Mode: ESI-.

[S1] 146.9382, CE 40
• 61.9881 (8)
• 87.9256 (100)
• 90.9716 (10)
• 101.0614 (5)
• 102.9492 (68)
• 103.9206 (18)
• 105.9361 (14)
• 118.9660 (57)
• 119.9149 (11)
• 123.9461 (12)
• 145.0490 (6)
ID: Likely inorganic or metal-containing ion. It comes off at 5.3 min.

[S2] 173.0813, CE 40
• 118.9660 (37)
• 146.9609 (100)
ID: Best ion formula, uncertain: C8H13O4-. Some main peaks are unassigned, so the spectrum may be mixed. The spectrum may be mixed. It comes off at 5.2 min.

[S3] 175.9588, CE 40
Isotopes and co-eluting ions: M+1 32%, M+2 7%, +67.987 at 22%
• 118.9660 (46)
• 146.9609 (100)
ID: Likely inorganic or metal-containing ion. It comes off at 5.3 min.

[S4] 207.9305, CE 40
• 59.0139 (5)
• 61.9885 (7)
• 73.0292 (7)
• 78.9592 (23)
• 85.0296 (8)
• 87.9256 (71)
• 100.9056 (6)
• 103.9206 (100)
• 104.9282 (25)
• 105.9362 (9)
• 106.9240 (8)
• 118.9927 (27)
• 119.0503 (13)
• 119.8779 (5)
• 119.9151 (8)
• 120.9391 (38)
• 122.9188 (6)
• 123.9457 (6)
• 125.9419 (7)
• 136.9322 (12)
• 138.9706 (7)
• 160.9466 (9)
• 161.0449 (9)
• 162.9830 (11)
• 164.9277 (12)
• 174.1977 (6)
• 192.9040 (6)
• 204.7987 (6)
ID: Likely inorganic or metal-containing ion. It comes off at 5.3 min.

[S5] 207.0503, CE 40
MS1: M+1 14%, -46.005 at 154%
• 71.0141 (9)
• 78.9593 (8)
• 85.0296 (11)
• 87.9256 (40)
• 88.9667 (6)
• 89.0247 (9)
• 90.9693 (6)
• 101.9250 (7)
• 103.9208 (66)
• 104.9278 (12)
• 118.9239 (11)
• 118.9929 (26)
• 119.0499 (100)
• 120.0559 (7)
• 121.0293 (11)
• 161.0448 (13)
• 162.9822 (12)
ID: Best ion formula, uncertain: C7H11O7-. This scan alone may not settle the call. Some main peaks are unassigned, so the spectrum may be mixed. It comes off at 5.2 min.

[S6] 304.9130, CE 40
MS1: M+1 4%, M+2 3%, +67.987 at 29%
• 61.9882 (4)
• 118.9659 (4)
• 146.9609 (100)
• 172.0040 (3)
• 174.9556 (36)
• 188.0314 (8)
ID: Likely inorganic or metal-containing ion. It comes off at 5.3 min.

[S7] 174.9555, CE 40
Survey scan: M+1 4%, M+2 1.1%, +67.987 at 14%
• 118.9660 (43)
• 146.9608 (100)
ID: Likely calcium adduct ion: CaC3H3O6-. It comes off at 5.2 min.

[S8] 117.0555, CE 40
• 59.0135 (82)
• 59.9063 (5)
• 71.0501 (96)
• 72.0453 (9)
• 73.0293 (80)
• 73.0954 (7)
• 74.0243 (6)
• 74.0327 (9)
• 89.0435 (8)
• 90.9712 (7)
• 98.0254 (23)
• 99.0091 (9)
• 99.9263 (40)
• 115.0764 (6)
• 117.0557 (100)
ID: Ion formula C5H9O3-; adduct and structure open. This scan alone may not settle the call. The spectrum may be mixed. It comes off at 5.2 min.
Peaks:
- 117.0557: precursor
- 73.0293: C3H5O2- loss of C2H4O
- 71.0501: C4H7O- loss of CH2O2
- 59.0135: C2H3O2- loss of C3H6O

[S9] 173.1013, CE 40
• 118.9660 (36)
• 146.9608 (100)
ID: Likely inorganic or metal-containing ion. The spectrum may be mixed. It comes off at 5.2 min.

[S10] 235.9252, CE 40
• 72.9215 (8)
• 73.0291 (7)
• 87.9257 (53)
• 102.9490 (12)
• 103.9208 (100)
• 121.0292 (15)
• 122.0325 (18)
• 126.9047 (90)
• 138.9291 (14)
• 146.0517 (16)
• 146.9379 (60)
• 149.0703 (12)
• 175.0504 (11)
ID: Likely inorganic or metal-containing ion. It comes off at 5.2 min.

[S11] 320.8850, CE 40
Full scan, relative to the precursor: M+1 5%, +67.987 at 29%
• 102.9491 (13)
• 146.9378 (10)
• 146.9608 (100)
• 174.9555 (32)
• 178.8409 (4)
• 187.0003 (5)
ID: Likely inorganic or metal-containing ion. It comes off at 5.2 min.

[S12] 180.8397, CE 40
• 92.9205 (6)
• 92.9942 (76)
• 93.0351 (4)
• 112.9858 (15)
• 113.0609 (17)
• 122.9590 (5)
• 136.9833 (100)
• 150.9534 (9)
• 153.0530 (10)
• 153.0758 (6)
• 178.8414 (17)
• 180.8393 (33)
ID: Likely inorganic or metal-containing ion. The spectrum may be mixed. It comes off at 5.2 min.

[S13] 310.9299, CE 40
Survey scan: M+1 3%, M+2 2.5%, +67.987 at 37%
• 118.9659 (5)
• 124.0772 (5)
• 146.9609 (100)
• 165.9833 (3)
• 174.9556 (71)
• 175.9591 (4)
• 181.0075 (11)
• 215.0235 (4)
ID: Likely inorganic or metal-containing ion. It comes off at 5.3 min.

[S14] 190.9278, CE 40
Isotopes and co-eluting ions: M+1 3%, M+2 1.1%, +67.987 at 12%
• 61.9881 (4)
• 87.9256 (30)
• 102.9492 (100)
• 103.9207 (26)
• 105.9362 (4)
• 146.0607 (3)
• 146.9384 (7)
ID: Likely inorganic or metal-containing ion. It comes off at 5.2 min.

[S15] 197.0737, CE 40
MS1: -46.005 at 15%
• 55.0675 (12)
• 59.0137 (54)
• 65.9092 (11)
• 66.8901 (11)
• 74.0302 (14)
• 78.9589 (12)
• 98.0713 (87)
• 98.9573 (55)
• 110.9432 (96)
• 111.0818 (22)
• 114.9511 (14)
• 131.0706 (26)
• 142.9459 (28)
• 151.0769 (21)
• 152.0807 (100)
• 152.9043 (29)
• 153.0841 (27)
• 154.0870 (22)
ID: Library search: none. No confident formula. It comes off at 5.2 min.

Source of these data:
Species: Caenorhabditis elegans
Preparation in this study: Pooled samples resuspended in 120 uL water; HSS T3 UPLC, water/acetonitrile with 0.1% formic acid gradient; Q Exactive Orbitrap, positive and negative, 70-1000 m/z, data-dependent MS/MS.
Run details: treatment: heat shock; fraction: 4.5-5 min; method: negative mode; fractionation: fraction 4.5-5 min
Project: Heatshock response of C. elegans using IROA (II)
